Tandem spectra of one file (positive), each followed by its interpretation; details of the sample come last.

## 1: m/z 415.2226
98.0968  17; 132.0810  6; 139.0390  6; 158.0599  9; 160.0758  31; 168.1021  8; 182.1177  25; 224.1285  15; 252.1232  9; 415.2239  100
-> C23H31N2O5+; most likely C23H30N2O5 as [M+H]+. No structure assigned. Class: Indoles and derivatives. (p = 0.72). RT 2.2 min.
Peaks:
m/z 98.0968 C6H12N+
m/z 132.0810 C9H10N+
m/z 139.0390 C7H7O3+
m/z 158.0599 C10H8NO+
m/z 160.0758 C10H10NO+
m/z 168.1021 C9H14NO2+
m/z 182.1177 C10H16NO2+
m/z 224.1285 C12H18NO3+ (loss of C11H13NO2)
m/z 252.1232 C13H18NO4+ (loss of C10H13NO)
m/z 415.2239 precursor

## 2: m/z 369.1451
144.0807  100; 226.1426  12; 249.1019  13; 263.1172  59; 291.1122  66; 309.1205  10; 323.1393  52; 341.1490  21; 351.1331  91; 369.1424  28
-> C20H21N2O5+; most likely C20H20N2O5 as [M+H]+. No structure assigned. (p = 0.73). RT 2.7 min.
Peaks:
m/z 144.0807 C10H10N+
m/z 249.1019 C16H13N2O+ (loss of C4H8O4)
m/z 263.1172 C17H15N2O+ (loss of C3H6O4)
m/z 291.1122 C18H15N2O2+ (loss of C2H6O3)
m/z 323.1393 C19H19N2O3+ (loss of CH2O2)
m/z 341.1490 C19H21N2O4+ (loss of CO)
m/z 351.1331 C20H19N2O4+ (loss of H2O)
m/z 369.1424 precursor

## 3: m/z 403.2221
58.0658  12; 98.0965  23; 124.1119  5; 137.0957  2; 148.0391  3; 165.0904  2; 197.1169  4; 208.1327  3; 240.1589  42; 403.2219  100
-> C22H31N2O5+; most likely C22H30N2O5 as [M+H]+. No structure assigned. (p = 0.82). RT 1.9 min.
Peaks:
m/z 58.0658 C3H8N+
m/z 98.0965 C6H12N+
m/z 124.1119 C8H14N+
m/z 148.0391 C8H6NO2+
m/z 165.0904 C10H13O2+
m/z 197.1169 C11H17O3+
m/z 208.1327 C12H18NO2+ (loss of C10H13NO3)
m/z 240.1589 C13H22NO3+ (loss of C9H9NO2)
m/z 403.2219 precursor

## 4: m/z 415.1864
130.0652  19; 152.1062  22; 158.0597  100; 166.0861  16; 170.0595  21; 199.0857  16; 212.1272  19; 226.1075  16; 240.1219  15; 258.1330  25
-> C22H27N2O6+; most likely C22H26N2O6 as [M+H]+. No structure assigned. (p = 0.78). RT 3.7 min.
Peaks:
m/z 130.0652 C9H8N+
m/z 152.1062 C9H14NO+
m/z 158.0597 C10H8NO+
m/z 166.0861 C9H12NO2+
m/z 170.0595 C11H8NO+
m/z 199.0857 C12H11N2O+
m/z 212.1272 C11H18NO3+
m/z 226.1075 C11H16NO4+ (loss of C11H11NO2)
m/z 240.1219 C12H18NO4+ (loss of C10H9NO2)
m/z 258.1330 C12H20NO5+ (loss of C10H7NO)

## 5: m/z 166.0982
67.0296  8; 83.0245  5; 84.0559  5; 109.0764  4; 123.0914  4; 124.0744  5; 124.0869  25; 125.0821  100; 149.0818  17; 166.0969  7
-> Mass differences fit C2H2O to 124.0869. Small ions: 83.0245 C3H3N2O+, 67.0296 C3H3N2+. No formula scored well. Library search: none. RT 8.0 min.

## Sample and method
Mass spectrometer: LTQ Orbitrap
This injection: run type: standard; material: pure plant-isolated natural compound; method: positive mode, LTQ Orbitrap
Title: MSMS-Chooser-[PF017811-01]
Accession: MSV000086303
